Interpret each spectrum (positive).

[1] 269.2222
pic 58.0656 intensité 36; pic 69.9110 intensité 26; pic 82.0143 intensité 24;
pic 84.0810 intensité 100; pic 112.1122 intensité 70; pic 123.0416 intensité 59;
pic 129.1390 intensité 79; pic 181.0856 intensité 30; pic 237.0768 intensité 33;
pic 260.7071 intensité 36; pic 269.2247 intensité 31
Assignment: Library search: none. Formula candidates: C15H29N2O2+, score 0.37. Fragments with one fitting formula: 129.1390 C7H17N2+, 112.1122 C7H14N+, 84.0810 C5H10N+, 58.0656 C3H8N+. The spectrum may be mixed. It comes off at 423 s. CE 32.

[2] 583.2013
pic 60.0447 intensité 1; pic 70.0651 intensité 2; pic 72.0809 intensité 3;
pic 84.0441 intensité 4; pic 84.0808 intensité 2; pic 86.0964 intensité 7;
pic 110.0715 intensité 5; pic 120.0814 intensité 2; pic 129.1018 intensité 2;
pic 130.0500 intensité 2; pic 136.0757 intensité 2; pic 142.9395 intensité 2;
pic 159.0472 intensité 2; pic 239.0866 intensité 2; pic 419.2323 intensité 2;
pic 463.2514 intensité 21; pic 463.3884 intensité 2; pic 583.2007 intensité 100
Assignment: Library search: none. No formula scored well. Fragments with one fitting formula: 136.0757 C8H10NO+, 130.0500 C5H8NO3+, 120.0814 C8H10N+, 110.0715 C5H8N3+, 86.0964 C5H12N+, 84.0808 C5H10N+, 84.0441 C4H6NO+, 72.0809 C4H10N+, 70.0651 C4H8N+, 60.0447 C2H6NO+. It comes off at 424 s. CE 32.

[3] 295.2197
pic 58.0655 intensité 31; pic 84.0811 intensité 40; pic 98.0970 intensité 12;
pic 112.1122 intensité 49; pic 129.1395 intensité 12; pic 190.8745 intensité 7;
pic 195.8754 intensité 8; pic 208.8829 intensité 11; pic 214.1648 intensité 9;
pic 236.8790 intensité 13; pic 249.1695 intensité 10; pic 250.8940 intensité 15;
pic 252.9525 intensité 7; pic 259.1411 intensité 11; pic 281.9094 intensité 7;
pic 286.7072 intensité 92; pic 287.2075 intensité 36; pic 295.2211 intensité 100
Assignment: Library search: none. No formula scored well. Fragments with one fitting formula: 112.1122 C7H14N+, 98.0970 C6H12N+, 84.0811 C5H10N+, 58.0655 C3H8N+. It comes off at 424 s. CE 32.

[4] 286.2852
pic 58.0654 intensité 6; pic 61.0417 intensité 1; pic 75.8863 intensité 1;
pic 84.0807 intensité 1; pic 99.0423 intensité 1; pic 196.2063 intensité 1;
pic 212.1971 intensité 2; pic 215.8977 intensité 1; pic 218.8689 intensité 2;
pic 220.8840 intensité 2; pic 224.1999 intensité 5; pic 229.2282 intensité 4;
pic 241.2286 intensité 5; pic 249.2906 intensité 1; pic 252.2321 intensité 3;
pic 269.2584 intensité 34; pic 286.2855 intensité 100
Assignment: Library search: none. Formula candidates: C16H36N3O+, score 0.93. The first would be C16H35N3O as [M+H]+. If C16H36N3O+: peaks explained: 269.2584 C16H33N2O+, 241.2286 C14H29N2O+, 229.2282 C13H29N2O+, 196.2063 C13H26N+, 58.0654 C3H8N+. Precursor loses NH3 to 269.2584, C2H7N to 241.2286. It comes off at 425 s. CE 32.

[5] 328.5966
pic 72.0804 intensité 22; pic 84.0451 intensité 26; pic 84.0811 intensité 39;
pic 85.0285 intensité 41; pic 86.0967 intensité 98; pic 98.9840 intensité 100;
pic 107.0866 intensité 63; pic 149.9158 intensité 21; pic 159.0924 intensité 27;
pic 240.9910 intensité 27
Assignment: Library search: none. No formula scored well. Fragments with one fitting formula: 86.0967 C5H12N+, 85.0285 C4H5O2+, 84.0811 C5H10N+, 72.0804 C4H10N+. It comes off at 426 s. CE 32.

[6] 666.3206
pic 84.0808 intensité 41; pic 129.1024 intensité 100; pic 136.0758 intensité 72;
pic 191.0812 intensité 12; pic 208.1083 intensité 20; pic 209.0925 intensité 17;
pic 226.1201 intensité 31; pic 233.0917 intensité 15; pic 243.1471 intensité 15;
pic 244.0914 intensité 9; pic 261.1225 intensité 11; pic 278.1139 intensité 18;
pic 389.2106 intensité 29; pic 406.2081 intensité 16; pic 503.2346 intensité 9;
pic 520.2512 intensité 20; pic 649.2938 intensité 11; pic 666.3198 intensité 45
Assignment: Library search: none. No formula scored well. Precursor loses NH3 to 649.2938. Fragments with one fitting formula: 136.0758 C8H10NO+, 129.1024 C6H13N2O+, 84.0808 C5H10N+. It comes off at 427 s. CE 32.

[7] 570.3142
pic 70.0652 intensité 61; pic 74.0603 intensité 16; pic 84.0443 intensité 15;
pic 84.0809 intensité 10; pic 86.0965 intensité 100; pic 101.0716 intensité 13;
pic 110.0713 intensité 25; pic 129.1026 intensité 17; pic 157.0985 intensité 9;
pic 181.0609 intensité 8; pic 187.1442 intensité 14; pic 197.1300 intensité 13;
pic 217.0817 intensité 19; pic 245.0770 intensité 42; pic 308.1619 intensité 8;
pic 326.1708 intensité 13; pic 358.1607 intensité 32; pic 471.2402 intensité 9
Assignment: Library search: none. No formula scored well. Fragments with one fitting formula: 129.1026 C6H13N2O+, 110.0713 C5H8N3+, 86.0965 C5H12N+, 84.0809 C5H10N+, 84.0443 C4H6NO+, 74.0603 C3H8NO+, 70.0652 C4H8N+. The spectrum may be mixed. It comes off at 427 s. CE 32.

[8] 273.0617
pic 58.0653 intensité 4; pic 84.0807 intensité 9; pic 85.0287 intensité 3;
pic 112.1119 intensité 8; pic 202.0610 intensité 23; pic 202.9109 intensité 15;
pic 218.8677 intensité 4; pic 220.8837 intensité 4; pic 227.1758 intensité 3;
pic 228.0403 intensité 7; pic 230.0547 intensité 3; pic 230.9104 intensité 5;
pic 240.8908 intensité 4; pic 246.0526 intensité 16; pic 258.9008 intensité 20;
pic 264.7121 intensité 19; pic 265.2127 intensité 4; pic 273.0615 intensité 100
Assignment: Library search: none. No formula scored well. Precursor loses CH3NO to 228.0403. Fragments with one fitting formula: 85.0287 C4H5O2+, 84.0807 C5H10N+, 58.0653 C3H8N+. The spectrum may be mixed. It comes off at 428 s. CE 32.

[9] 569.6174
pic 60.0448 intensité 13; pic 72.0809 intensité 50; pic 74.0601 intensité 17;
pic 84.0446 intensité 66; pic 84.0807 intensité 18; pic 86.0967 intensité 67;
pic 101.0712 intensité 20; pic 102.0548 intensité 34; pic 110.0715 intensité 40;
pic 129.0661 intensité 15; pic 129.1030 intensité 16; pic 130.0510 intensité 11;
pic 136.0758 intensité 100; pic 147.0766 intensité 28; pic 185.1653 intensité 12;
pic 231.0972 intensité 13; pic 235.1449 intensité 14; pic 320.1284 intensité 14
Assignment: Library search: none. No formula scored well. Fragments with one fitting formula: 147.0766 C5H11N2O3+, 136.0758 C8H10NO+, 129.0661 C5H9N2O2+, 110.0715 C5H8N3+, 102.0548 C4H8NO2+, 101.0712 C4H9N2O+, 86.0967 C5H12N+, 84.0807 C5H10N+, 84.0446 C4H6NO+, 74.0601 C3H8NO+, 72.0809 C4H10N+, 60.0448 C2H6NO+. It comes off at 430 s. CE 32.

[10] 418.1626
pic 151.0313 intensité 3; pic 168.0576 intensité 100 C9H11ClN+; pic 186.0682 intensité 21 C9H13ClNO+;
pic 210.0679 intensité 4 C11H13ClNO+; pic 242.1313 intensité 4 C13H21ClNO+; pic 326.0804 intensité 4;
pic 362.1002 intensité 18 C15H21ClNO7+ (loss of C4H8); pic 418.1621 intensité 34 C19H29ClNO7+ (precursor)
Assignment: [M+H]+ of C19H28ClNO7; probably CC(NC(C)(C)C)C(OC1OC(C(=O)O)C(O)C(O)C1O)c1cccc(Cl)c1 or a near isomer. Class: Organooxygen compounds. Estimated probability 0.74. It comes off at 433 s. CE 32.
Structure candidates for C19H28ClNO7 [M+H]+, most likely first: 74% CC(NC(C)(C)C)C(OC1OC(C(=O)O)C(O)C(O)C1O)c1cccc(Cl)c1 | 9% CC(C(O)c1cccc(Cl)c1)N(C1OC(C(=O)O)C(O)C(O)C1O)C(C)(C)C | 17% other

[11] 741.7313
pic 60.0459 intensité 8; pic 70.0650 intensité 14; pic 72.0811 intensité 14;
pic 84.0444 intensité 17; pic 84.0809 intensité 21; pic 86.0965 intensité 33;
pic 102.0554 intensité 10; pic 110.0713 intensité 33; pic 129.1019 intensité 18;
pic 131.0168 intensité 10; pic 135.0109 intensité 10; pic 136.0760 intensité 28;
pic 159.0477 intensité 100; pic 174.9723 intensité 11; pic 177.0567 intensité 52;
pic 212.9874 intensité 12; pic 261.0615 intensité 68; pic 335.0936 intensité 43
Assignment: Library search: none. No formula scored well. Fragments with one fitting formula: 136.0760 C8H10NO+, 129.1019 C6H13N2O+, 110.0713 C5H8N3+, 102.0554 C4H8NO2+, 86.0965 C5H12N+, 84.0809 C5H10N+, 84.0444 C4H6NO+, 72.0811 C4H10N+, 70.0650 C4H8N+. The spectrum may be mixed. It comes off at 434 s. CE 32.

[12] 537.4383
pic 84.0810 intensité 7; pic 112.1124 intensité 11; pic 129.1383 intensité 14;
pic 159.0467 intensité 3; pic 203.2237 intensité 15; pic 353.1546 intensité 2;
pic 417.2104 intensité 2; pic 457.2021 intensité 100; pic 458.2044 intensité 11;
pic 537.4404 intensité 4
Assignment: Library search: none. No formula scored well. Fragments with one fitting formula: 129.1383 C7H17N2+, 112.1124 C7H14N+, 84.0810 C5H10N+. The spectrum may be mixed. It comes off at 434 s. CE 32.

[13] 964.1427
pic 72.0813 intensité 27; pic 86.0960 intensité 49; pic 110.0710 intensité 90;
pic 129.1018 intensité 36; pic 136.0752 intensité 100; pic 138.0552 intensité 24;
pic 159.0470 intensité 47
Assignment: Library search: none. No formula scored well. Fragments with one fitting formula: 138.0552 C7H8NO2+, 110.0710 C5H8N3+, 86.0960 C5H12N+, 72.0813 C4H10N+. The spectrum may be mixed. It comes off at 435 s. CE 32.

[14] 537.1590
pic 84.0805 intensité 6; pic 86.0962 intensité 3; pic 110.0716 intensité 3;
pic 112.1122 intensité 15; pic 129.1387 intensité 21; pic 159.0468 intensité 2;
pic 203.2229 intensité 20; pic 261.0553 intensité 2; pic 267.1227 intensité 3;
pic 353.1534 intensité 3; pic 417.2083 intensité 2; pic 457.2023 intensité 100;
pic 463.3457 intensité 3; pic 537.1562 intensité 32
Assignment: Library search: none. No formula scored well. Precursor loses SO3 to 457.2023. Fragments with one fitting formula: 129.1387 C7H17N2+, 112.1122 C7H14N+, 84.0805 C5H10N+. It comes off at 435 s. CE 32.

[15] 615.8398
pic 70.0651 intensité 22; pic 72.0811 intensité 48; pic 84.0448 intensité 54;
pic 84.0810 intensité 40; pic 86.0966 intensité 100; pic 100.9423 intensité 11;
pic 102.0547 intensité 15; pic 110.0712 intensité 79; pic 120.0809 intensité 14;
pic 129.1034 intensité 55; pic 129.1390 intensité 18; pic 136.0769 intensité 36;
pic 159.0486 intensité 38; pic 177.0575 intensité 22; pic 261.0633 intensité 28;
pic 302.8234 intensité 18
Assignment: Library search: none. No formula scored well. Fragments with one fitting formula: 129.1390 C7H17N2+, 120.0809 C8H10N+, 110.0712 C5H8N3+, 102.0547 C4H8NO2+, 86.0966 C5H12N+, 84.0810 C5H10N+, 84.0448 C4H6NO+, 72.0811 C4H10N+, 70.0651 C4H8N+. It comes off at 437 s. CE 32.

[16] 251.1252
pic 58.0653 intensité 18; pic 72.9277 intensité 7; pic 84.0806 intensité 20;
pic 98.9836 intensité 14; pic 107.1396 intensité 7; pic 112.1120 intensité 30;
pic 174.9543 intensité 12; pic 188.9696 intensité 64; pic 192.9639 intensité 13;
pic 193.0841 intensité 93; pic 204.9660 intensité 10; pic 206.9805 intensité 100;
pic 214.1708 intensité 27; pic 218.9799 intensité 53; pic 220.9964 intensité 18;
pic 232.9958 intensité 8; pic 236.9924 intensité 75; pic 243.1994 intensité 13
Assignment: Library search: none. No formula scored well. Fragments with one fitting formula: 112.1120 C7H14N+, 84.0806 C5H10N+, 58.0653 C3H8N+. The spectrum may be mixed. It comes off at 438 s. CE 32.

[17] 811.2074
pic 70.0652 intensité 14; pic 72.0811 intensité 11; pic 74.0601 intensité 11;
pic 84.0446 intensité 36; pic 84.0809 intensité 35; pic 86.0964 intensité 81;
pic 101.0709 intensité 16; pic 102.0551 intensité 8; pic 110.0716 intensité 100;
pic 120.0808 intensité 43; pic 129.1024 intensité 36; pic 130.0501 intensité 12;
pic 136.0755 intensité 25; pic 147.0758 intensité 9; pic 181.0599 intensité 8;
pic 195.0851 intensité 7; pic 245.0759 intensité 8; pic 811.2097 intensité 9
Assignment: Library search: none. No formula scored well. Fragments with one fitting formula: 136.0755 C8H10NO+, 130.0501 C5H8NO3+, 129.1024 C6H13N2O+, 120.0808 C8H10N+, 110.0716 C5H8N3+, 102.0551 C4H8NO2+, 101.0709 C4H9N2O+, 86.0964 C5H12N+, 84.0809 C5H10N+, 84.0446 C4H6NO+, 74.0601 C3H8NO+, 72.0811 C4H10N+, 70.0652 C4H8N+. The spectrum may be mixed. It comes off at 439 s. CE 32.

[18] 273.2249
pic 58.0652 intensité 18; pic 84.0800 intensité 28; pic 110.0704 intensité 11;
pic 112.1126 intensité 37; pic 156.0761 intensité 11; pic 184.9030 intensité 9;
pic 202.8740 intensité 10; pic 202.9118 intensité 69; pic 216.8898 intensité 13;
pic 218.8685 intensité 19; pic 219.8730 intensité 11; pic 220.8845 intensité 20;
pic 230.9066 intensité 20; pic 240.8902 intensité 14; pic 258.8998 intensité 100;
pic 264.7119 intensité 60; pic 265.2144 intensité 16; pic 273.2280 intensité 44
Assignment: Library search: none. No formula scored well. Fragments with one fitting formula: 58.0652 C3H8N+. The spectrum may be mixed. It comes off at 439 s. CE 32.

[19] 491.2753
pic 84.0442 intensité 4 C4H6NO+; pic 84.0804 intensité 7 C5H10N+; pic 86.0962 intensité 7 C5H12N+;
pic 100.1012 intensité 3; pic 110.0711 intensité 8; pic 123.0551 intensité 44 C6H7N2O+;
pic 125.1211 intensité 3; pic 129.1027 intensité 11 C6H13N2O+; pic 141.0659 intensité 14 C6H9N2O2+;
pic 473.2578 intensité 12; pic 491.2753 intensité 100 C26H39N2O7+ (precursor)
Assignment: Best ion formula, uncertain: C26H39N2O7+. Another ion of the same compound would help confirm this. Estimated probability 0.65. It comes off at 440 s. CE 32.

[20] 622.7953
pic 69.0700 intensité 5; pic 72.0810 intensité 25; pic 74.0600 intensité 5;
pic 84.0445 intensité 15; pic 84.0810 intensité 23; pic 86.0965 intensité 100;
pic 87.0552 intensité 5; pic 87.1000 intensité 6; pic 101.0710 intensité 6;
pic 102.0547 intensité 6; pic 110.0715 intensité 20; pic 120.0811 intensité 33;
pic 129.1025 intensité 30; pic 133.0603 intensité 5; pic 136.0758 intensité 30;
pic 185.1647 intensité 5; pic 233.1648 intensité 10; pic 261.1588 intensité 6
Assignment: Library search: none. No formula scored well. Fragments with one fitting formula: 136.0758 C8H10NO+, 129.1025 C6H13N2O+, 120.0811 C8H10N+, 110.0715 C5H8N3+, 102.0547 C4H8NO2+, 101.0710 C4H9N2O+, 87.0552 C3H7N2O+, 86.0965 C5H12N+, 84.0810 C5H10N+, 84.0445 C4H6NO+, 72.0810 C4H10N+. The spectrum may be mixed. It comes off at 440 s. CE 32.

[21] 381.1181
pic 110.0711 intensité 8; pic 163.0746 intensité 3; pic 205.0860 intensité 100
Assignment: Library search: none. No formula scored well. Precursor loses C6H8O6 to 205.0860. Fragments with one fitting formula: 110.0711 C5H8N3+. It comes off at 441 s. CE 32.

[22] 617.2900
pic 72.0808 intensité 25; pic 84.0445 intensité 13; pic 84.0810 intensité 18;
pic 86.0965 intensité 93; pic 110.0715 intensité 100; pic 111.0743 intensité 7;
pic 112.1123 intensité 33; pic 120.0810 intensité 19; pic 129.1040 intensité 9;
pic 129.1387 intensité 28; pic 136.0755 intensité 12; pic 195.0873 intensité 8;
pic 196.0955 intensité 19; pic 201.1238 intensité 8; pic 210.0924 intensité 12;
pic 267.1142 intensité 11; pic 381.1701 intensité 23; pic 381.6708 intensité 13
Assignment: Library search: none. No formula scored well. Fragments with one fitting formula: 136.0755 C8H10NO+, 129.1387 C7H17N2+, 120.0810 C8H10N+, 112.1123 C7H14N+, 110.0715 C5H8N3+, 86.0965 C5H12N+, 84.0810 C5H10N+, 84.0445 C4H6NO+, 72.0808 C4H10N+. The spectrum may be mixed. It comes off at 441 s. CE 32.

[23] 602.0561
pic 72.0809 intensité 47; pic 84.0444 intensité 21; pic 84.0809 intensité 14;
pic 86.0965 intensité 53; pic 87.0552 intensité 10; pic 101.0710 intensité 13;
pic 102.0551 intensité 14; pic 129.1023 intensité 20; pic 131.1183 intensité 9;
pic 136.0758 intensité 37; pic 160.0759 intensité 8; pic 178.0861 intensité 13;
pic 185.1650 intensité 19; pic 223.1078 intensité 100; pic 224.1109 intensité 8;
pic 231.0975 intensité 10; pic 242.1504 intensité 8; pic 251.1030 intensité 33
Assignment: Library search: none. No formula scored well. Fragments with one fitting formula: 136.0758 C8H10NO+, 131.1183 C6H15N2O+, 129.1023 C6H13N2O+, 102.0551 C4H8NO2+, 101.0710 C4H9N2O+, 87.0552 C3H7N2O+, 86.0965 C5H12N+, 84.0809 C5H10N+, 84.0444 C4H6NO+, 72.0809 C4H10N+. The spectrum may be mixed. It comes off at 441 s. CE 32.

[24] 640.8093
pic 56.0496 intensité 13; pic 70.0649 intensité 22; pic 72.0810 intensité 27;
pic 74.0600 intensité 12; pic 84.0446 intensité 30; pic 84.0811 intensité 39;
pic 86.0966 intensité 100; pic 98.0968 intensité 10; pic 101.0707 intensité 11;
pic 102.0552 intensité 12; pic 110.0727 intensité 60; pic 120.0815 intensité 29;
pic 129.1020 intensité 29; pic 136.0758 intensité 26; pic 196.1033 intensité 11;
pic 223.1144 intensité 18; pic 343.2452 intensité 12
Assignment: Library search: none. No formula scored well. Fragments with one fitting formula: 136.0758 C8H10NO+, 129.1020 C6H13N2O+, 102.0552 C4H8NO2+, 101.0707 C4H9N2O+, 98.0968 C6H12N+, 86.0966 C5H12N+, 84.0811 C5H10N+, 84.0446 C4H6NO+, 74.0600 C3H8NO+, 72.0810 C4H10N+, 70.0649 C4H8N+, 56.0496 C3H6N+. The spectrum may be mixed. It comes off at 442 s. CE 32.

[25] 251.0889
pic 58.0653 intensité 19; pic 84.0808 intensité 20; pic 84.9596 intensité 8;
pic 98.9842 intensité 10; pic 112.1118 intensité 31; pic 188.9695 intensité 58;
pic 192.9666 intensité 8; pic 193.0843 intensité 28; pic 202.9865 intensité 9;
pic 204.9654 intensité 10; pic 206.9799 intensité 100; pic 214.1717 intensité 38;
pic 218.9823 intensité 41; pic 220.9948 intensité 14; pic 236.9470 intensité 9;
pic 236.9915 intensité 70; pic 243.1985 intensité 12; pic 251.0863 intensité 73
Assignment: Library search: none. No formula scored well. Fragments with one fitting formula: 84.0808 C5H10N+, 58.0653 C3H8N+. The spectrum may be mixed. It comes off at 443 s. CE 32.

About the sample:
Organism: Homo sapiens
Acquired on: Thermo Q Exactive HF-X Orbitrap
Study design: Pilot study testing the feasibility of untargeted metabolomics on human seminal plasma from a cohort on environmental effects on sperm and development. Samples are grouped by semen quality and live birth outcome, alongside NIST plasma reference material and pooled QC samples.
Birth outcome: Not-live birth
Material: seminal plasma
Clinical group: low semen quality
Sample: chromatography: Reversed phase; Acquity UPLC HSS T3 C18 (100 x 2.1mm, 1.8um)
Study: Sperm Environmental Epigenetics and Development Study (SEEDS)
